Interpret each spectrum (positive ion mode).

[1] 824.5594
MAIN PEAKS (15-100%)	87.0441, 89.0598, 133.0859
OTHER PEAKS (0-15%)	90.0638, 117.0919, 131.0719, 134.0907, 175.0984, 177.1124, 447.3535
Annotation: Fragments with one fitting formula: 117.0919 C6H13O2+, 89.0598 C4H9O2+, 87.0441 C4H7O2+. Often a marker: 89.0598 (polyethylene glycol unit); isomers are possible. Elutes at 3.6 min.

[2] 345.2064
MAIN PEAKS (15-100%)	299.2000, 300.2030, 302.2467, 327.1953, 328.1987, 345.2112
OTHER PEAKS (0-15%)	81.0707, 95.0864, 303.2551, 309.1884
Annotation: Ion C21H29O4+, likely [M+H]+ of C21H28O4; structure open. Confidence 0.75. Elutes at 4.0 min.
Ranked candidates for C21H28O4 [M+H]+: 11-Nor-9-carboxy-.DELTA.9-THC, CCCCCc1cc(O)c2c(c1)OC(C)(C)C1CCC(C(=O)O)=CC21, p=0.10 | CC1=C2C(O)C(=O)OC3CC4C(C)(C)C(=O)C=CC4(C)C(CC1)C23C, p=0.06 | other, p=0.84
Peak formulas, by exact mass: 327.1953: C21H27O3+ (loss of H2O) | 299.2000: C20H27O2+ (loss of CH2O2) | 95.0864: C7H11+ | 81.0707: C6H9+

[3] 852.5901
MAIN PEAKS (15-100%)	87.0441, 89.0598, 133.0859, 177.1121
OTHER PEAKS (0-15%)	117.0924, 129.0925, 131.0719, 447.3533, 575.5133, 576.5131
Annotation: Fragments with one fitting formula: 89.0598 C4H9O2+, 87.0441 C4H7O2+. Often a marker: 89.0598 (polyethylene glycol unit); isomers are possible. Elutes at 4.1 min.

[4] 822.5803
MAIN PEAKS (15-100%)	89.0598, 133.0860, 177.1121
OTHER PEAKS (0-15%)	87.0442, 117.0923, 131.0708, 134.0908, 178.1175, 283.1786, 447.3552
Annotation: Ion C39H84NO16+, likely [M+NH4]+ of C39H80O16; structure open. Confidence 0.75. Elutes at 4.3 min.
Ranked candidates for C39H80O16 [M+NH4]+: CCCCCCCCCOCCOCCOCCOCCOCCOCCOCCOCCOCCOCCOCCOCCOCCOCCOCCO, p=0.34 | CCCCCCC(C)COCCOCCOCCOCCOCCOCCOCCOCCOCCOCCOCCOCCOCCOCCOCCO (in silico), p=0.03 | other, p=0.63
Peak formulas, by exact mass: 177.1121: C8H17O4+ | 133.0860: C6H13O3+ | 117.0923: C6H13O2+ | 89.0598: C4H9O2+ | 87.0442: C4H7O2+

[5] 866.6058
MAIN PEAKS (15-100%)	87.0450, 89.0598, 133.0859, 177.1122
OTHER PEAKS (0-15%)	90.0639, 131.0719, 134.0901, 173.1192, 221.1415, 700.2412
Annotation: Tentatively CCCCCCCCCOCCOCCOCCOCCOCCOCCOCCOCCOCCOCCOCCOCCOCCOCCOCCOCCO or a related isomer (C41H84O17, [M+NH4]+). Confidence 0.51. Elutes at 4.3 min.
Ranked candidates for C41H84O17 [M+NH4]+: CCCCCCCCCOCCOCCOCCOCCOCCOCCOCCOCCOCCOCCOCCOCCOCCOCCOCCOCCO, p=0.41 | other, p=0.59
Peak formulas, by exact mass: 177.1122: C8H17O4+ | 133.0859: C6H13O3+ | 89.0598: C4H9O2+ | 87.0450: C4H7O2+

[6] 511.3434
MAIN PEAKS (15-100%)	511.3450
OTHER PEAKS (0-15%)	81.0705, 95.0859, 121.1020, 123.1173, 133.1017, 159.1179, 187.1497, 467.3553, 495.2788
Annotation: Mass differences fit CO2 to 467.3553. Fragments with one fitting formula: 159.1179 C12H15+, 133.1017 C10H13+, 123.1173 C9H15+, 121.1020 C9H13+, 95.0859 C7H11+, 81.0705 C6H9+. Elutes at 4.6 min.

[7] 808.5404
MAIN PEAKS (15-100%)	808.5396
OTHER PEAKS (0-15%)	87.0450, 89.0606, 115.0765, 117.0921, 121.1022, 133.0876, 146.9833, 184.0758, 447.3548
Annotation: Fragments with one fitting formula: 121.1022 C9H13+, 117.0921 C6H13O2+, 115.0765 C6H11O2+, 89.0606 C4H9O2+, 87.0450 C4H7O2+. Often a marker: 89.0606 (polyethylene glycol unit); isomers are possible. Elutes at 4.9 min.

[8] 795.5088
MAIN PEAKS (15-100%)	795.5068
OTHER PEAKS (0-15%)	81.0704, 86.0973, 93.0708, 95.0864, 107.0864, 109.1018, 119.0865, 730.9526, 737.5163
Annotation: Fragments with one fitting formula: 119.0865 C9H11+, 109.1018 C8H13+, 107.0864 C8H11+, 95.0864 C7H11+, 93.0708 C7H9+, 86.0973 C5H12N+, 81.0704 C6H9+. Often a marker: 86.0973 (leucine or isoleucine immonium); isomers are possible. Elutes at 5.0 min.

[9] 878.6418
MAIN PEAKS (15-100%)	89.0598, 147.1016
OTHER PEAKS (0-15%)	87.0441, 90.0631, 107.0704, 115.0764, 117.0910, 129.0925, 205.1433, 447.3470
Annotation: Tentative composition C43H92NO16+. Confidence 0.51. Elutes at 5.0 min.
Ranked candidates for C43H88O16 [M+NH4]+: CCCCCCCCCCCCCOCCOCCOCCOCCOCCOCCOCCOCCOCCOCCOCCOCCOCCOCCOCCO, p=0.13 | other, p=0.87
Peak formulas, by exact mass: 447.3470: C28H47O4+ | 205.1433: C10H21O4+ | 147.1016: C7H15O3+ | 117.0910: C6H13O2+ | 89.0598: C4H9O2+ | 87.0441: C4H7O2+

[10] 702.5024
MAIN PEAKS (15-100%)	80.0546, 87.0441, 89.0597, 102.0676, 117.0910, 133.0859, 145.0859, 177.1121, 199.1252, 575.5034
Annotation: Fragments with one fitting formula: 89.0597 C4H9O2+, 87.0441 C4H7O2+. Often a marker: 89.0597 (polyethylene glycol unit); isomers are possible. Elutes at 5.2 min.

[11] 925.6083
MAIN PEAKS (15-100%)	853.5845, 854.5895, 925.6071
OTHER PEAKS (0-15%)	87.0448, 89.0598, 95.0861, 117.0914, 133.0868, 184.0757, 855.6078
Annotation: Fragments with one fitting formula: 133.0868 C6H13O3+, 95.0861 C7H11+, 89.0598 C4H9O2+, 87.0448 C4H7O2+. Elutes at 5.3 min.

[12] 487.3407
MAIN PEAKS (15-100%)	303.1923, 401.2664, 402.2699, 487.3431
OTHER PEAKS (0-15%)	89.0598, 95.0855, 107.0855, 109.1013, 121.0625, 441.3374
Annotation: Formula candidates: C25H47N2O7+ 0.32. Fragments with one fitting formula: 109.1013 C8H13+, 107.0855 C8H11+, 95.0855 C7H11+, 89.0598 C4H9O2+. Elutes at 5.3 min.

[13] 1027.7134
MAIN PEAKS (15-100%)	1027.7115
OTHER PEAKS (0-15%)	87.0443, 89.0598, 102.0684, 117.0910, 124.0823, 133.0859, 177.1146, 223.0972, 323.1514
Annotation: [M+Na]+ of C51H104O18; best candidate, uncertain: CC(O)COC(C)COC(C)COC(C)COC(C)COC(C)COC(C)COC(C)COC(C)COC(C)COC(C)COC(C)COC(C)COC(C)COC(C)COC(C)COC(C)CO. This ion alone may not settle the call. Confidence 0.55. Elutes at 5.5 min.
Peak formulas, by exact mass: 1027.7115: precursor | 323.1514: C17H23O6+ | 223.0972: C12H15O4+ | 133.0859: C6H13O3+ | 117.0910: C6H13O2+ | 89.0598: C4H9O2+ | 87.0443: C4H7O2+

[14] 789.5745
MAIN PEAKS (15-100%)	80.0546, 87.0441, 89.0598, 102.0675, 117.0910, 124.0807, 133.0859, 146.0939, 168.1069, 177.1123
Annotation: Fragments with one fitting formula: 89.0598 C4H9O2+, 87.0441 C4H7O2+. Often a marker: 89.0598 (polyethylene glycol unit); isomers are possible. Elutes at 6.7 min.

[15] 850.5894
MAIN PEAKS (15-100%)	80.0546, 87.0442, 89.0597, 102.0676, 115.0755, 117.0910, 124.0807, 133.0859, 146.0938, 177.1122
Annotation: Fragments with one fitting formula: 89.0597 C4H9O2+, 87.0442 C4H7O2+. Often a marker: 89.0597 (polyethylene glycol unit); isomers are possible. Elutes at 6.9 min.

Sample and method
Sample origin: Zea mays
Mass spectrometer: Q-Exactive
Preparation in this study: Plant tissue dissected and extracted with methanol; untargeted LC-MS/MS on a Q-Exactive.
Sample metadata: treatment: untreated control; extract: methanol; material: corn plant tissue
Study: Corn-Bacillus Interaction V
Tags: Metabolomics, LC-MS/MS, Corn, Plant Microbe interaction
